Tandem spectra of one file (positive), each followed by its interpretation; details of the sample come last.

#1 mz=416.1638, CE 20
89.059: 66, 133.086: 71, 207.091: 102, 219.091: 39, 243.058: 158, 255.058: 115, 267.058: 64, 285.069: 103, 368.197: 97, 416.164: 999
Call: C21H26N3O4S+; most likely C21H25N3O4S as [M+H]+. No structure assigned. Likely class: Benzothiazepines. Confidence 0.87.
Peak assignments: m/z 416.164 C21H26N3O4S+ precursor; m/z 368.197 C21H26N3O3+ (loss of OS); m/z 285.069 C15H13N2O2S+ (loss of C6H13NO2); m/z 267.058 C15H11N2OS+ (loss of C6H15NO3); m/z 255.058 C14H11N2OS+ (loss of C7H15NO3); m/z 243.058 C13H11N2OS+ (loss of C8H15NO3); m/z 219.091 C15H11N2+ (loss of C6H15NO4S); m/z 207.091 C14H11N2+

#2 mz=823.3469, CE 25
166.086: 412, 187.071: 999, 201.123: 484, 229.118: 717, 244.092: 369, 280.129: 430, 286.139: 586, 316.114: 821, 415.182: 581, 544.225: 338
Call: Tentatively CC(C)CC(NC(=O)C(N)CC(=O)O)C(=O)NCC(=O)NC(CCC(=O)O)C(=O)NC(CCC(=O)O)C(=O)NC(CC(N)=O)C(=O)NC(Cc1ccccc1)C(=O)O or a related isomer (C35H50N8O15, [M+H]+). Confidence 0.50.
Possible structures for C35H50N8O15 [M+H]+ (probability): CC(C)CC(NC(=O)C(N)CC(=O)O)C(=O)NCC(=O)NC(CCC(=O)O)C(=O)NC(CCC(=O)O)C(=O)NC(CC(N)=O)C(=O)NC(Cc1ccccc1)C(=O)O (0.11); something else (0.89)
Peak assignments: m/z 316.114 C12H18N3O7+; m/z 286.139 C12H20N3O5+; m/z 280.129 C13H18N3O4+; m/z 244.092 C9H14N3O5+; m/z 229.118 C10H17N2O4+; m/z 201.123 C9H17N2O3+; m/z 187.071 C7H11N2O4+; m/z 166.086 C9H12NO2+

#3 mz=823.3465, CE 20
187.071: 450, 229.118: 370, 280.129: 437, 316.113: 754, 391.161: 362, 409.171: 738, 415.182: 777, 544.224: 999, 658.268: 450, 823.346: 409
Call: C35H51N8O15+; most likely C35H50N8O15 as [M+H]+. No structure assigned. Confidence 0.75.
Possible structures for C35H50N8O15 [M+H]+ (probability): CC(C)CC(NC(=O)C(N)CC(=O)O)C(=O)NCC(=O)NC(CCC(=O)O)C(=O)NC(CCC(=O)O)C(=O)NC(CC(N)=O)C(=O)NC(Cc1ccccc1)C(=O)O (0.19); CC(C)CC(N)C(=O)NC(CC(=O)O)C(=O)NCC(=O)NC(CCC(=O)O)C(=O)NC(CCC(=O)O)C(=O)NC(CC(N)=O)C(=O)NC(Cc1ccccc1)C(=O)O (in silico) (0.03); something else (0.78)
Peak assignments: m/z 823.346 C35H51N8O15+ precursor; m/z 658.268 C26H40N7O13+ (loss of C9H11NO2); m/z 316.113 C12H18N3O7+; m/z 280.129 C13H18N3O4+; m/z 229.118 C10H17N2O4+; m/z 187.071 C7H11N2O4+

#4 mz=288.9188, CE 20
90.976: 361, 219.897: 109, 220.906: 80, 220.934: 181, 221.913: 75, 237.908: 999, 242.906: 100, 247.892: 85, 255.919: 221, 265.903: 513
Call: Likely inorganic or metal-containing ion. Confidence 0.80.

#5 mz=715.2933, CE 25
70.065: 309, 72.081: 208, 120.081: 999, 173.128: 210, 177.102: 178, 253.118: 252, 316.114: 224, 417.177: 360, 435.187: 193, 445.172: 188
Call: Ion formula probably C33H43N6O12+. Confidence 0.56.
Peak assignments: m/z 316.114 C12H18N3O7+; m/z 253.118 C12H17N2O4+; m/z 177.102 C10H13N2O+; m/z 173.128 C8H17N2O2+; m/z 120.081 C8H10N+; m/z 72.081 C4H10N+; m/z 70.065 C4H8N+

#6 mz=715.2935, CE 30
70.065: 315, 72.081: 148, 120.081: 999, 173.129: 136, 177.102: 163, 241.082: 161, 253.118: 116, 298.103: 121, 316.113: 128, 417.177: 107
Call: Ion formula probably C33H43N6O12+. Confidence 0.56.
Peak assignments: m/z 316.113 C12H18N3O7+; m/z 298.103 C12H16N3O6+; m/z 253.118 C12H17N2O4+; m/z 241.082 C10H13N2O5+; m/z 177.102 C10H13N2O+; m/z 173.129 C8H17N2O2+; m/z 120.081 C8H10N+; m/z 72.081 C4H10N+; m/z 70.065 C4H8N+

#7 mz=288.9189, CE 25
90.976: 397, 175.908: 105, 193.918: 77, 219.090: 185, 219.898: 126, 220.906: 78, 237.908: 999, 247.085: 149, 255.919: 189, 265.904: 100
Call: Likely inorganic or metal-containing ion. Confidence 0.80.

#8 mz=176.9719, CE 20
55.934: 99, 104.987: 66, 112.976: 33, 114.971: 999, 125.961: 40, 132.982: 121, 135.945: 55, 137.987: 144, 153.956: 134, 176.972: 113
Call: Likely inorganic or metal-containing ion. Confidence 0.80.

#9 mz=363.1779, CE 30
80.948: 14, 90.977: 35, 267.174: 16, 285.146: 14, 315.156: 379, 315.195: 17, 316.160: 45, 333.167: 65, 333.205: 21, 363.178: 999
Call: Ion formula probably C18H28NaO6+. Confidence 0.63.
Peak assignments: m/z 363.178 C18H28NaO6+ precursor; m/z 333.167 C17H26NaO5+ (loss of CH2O); m/z 315.156 C17H24NaO4+ (loss of CH4O2)

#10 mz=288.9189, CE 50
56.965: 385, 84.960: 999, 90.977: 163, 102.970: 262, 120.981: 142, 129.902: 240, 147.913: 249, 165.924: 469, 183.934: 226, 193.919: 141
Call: Likely inorganic or metal-containing ion. Confidence 0.80.

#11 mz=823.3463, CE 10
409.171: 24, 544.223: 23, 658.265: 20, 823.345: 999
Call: C35H51N8O15+; most likely C35H50N8O15 as [M+H]+. No structure assigned. A better scan would help confirm this. Confidence 0.92.
Possible structures for C35H50N8O15 [M+H]+ (probability): CC(C)CC(NC(=O)C(N)CC(=O)O)C(=O)NCC(=O)NC(CCC(=O)O)C(=O)NC(CCC(=O)O)C(=O)NC(CC(N)=O)C(=O)NC(Cc1ccccc1)C(=O)O (0.10); something else (0.90)
Peak assignments: m/z 823.345 C35H51N8O15+ precursor; m/z 544.223 C21H38NO15+

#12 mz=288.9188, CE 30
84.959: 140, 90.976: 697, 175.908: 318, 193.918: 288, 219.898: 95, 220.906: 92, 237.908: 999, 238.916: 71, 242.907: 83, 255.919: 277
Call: Likely inorganic or metal-containing ion. Confidence 0.80.

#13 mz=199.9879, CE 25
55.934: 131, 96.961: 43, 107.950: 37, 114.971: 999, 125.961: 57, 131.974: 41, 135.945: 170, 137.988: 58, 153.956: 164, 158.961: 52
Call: Likely inorganic or metal-containing ion. Confidence 0.80.

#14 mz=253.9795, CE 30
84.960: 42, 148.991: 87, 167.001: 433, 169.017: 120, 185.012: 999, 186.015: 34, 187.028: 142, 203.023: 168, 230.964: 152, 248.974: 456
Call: Likely metal adduct ion. Confidence 0.60.

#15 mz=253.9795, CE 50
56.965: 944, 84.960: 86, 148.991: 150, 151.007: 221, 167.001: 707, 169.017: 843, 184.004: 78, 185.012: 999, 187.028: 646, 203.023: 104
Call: Likely calcium adduct ion: CaC8H8NO4S+. Confidence 0.59.

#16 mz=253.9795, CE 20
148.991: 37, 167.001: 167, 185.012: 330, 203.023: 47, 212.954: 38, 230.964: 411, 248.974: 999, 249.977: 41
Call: Likely metal adduct ion. Confidence 0.60.

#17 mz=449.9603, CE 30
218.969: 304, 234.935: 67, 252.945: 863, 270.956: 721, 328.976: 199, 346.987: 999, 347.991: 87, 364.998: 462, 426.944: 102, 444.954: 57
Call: Likely inorganic or metal-containing ion. Confidence 0.80.

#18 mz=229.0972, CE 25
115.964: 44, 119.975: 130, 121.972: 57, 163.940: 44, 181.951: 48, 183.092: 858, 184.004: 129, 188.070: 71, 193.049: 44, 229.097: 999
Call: Ion formula probably C13H13N2O2+. Confidence 0.59.
Peak assignments: m/z 229.097 C13H13N2O2+ precursor; m/z 188.070 C11H10NO2+ (loss of C2H3N); m/z 183.092 C12H11N2+ (loss of CH2O2)

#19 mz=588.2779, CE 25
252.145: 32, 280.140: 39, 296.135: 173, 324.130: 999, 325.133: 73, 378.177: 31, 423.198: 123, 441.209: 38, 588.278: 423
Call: C27H38N7O8+; most likely C27H37N7O8 as [M+H]+. No structure assigned. Confidence 0.80.
Peak assignments: m/z 588.278 C27H38N7O8+ precursor; m/z 423.198 C18H27N6O6+ (loss of C9H11NO2); m/z 324.130 C13H18N5O5+

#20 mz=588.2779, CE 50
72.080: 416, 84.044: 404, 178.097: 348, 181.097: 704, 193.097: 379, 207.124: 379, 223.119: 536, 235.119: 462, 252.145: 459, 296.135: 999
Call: C27H38N7O8+; most likely C27H37N7O8 as [M+H]+. No structure assigned. A better scan would help confirm this. Confidence 0.74.
Peak assignments: m/z 296.135 C12H18N5O4+; m/z 252.145 C11H18N5O2+; m/z 207.124 C10H15N4O+; m/z 193.097 C10H13N2O2+; m/z 181.097 C9H13N2O2+; m/z 178.097 C9H12N3O+; m/z 84.044 C4H6NO+; m/z 72.080 C4H10N+

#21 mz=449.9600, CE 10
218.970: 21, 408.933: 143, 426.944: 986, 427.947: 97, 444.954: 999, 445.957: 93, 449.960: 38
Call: Likely inorganic or metal-containing ion. Confidence 0.80.

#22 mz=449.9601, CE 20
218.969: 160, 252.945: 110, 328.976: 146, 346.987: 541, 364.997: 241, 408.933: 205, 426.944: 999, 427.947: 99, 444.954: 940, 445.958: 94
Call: Likely inorganic or metal-containing ion. Confidence 0.80.

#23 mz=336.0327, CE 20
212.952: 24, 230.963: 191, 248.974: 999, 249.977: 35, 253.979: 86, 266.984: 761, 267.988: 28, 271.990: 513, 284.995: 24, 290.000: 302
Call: Likely inorganic or metal-containing ion. Confidence 0.80.

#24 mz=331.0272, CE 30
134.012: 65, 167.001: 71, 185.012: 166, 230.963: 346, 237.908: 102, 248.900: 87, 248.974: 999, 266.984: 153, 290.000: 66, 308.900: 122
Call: Likely inorganic or metal-containing ion. Confidence 0.80.

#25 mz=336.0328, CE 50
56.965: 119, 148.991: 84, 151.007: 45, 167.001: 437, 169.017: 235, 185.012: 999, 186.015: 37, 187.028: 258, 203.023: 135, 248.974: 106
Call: Likely metal adduct ion. Confidence 0.60.

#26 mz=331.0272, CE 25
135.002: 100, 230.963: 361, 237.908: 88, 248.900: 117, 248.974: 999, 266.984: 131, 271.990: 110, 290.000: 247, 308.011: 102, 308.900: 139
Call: Likely inorganic or metal-containing ion. Confidence 0.80.

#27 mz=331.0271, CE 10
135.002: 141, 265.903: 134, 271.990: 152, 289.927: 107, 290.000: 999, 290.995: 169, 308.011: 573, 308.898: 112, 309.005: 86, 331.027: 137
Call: Likely inorganic or metal-containing ion. A better scan would help confirm this. Confidence 0.78.

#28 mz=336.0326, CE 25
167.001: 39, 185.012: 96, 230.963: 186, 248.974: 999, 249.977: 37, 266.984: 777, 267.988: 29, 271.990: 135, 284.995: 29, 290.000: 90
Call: Likely inorganic or metal-containing ion. Confidence 0.80.

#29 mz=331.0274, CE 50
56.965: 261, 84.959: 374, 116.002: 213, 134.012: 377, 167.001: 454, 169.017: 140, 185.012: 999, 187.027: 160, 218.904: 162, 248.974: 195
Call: Likely inorganic or metal-containing ion. A better scan would help confirm this. Confidence 0.78.

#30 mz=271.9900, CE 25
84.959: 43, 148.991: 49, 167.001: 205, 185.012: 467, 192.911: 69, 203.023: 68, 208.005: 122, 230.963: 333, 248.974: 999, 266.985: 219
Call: Likely metal adduct ion. Confidence 0.60.

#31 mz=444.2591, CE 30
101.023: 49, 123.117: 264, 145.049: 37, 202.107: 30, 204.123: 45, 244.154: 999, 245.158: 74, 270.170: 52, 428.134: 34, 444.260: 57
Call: C22H38NO8+; most likely C22H37NO8 as [M+H]+. No structure assigned. Confidence 0.73.
Peak assignments: m/z 444.260 C22H38NO8+ precursor; m/z 270.170 C14H24NO4+ (loss of C8H14O4); m/z 244.154 C12H22NO4+; m/z 204.123 C9H18NO4+; m/z 123.117 C9H15+; m/z 101.023 C4H5O3+

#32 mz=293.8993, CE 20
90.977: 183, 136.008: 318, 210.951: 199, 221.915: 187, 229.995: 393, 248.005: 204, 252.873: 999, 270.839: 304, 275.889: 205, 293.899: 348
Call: Likely inorganic or metal-containing ion. Confidence 0.65.

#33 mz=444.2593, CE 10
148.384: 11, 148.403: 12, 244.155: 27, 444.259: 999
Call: Ion formula probably C22H38NO8+. A better scan would help confirm this. Confidence 0.84.
Peak assignments: m/z 444.259 C22H38NO8+ precursor; m/z 244.155 C12H22NO4+

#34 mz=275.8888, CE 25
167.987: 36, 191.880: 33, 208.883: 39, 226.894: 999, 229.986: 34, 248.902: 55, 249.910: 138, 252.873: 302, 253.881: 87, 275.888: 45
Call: Likely inorganic or metal-containing ion. Confidence 0.80.

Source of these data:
Organism listed for the study: Homo sapiens
Project: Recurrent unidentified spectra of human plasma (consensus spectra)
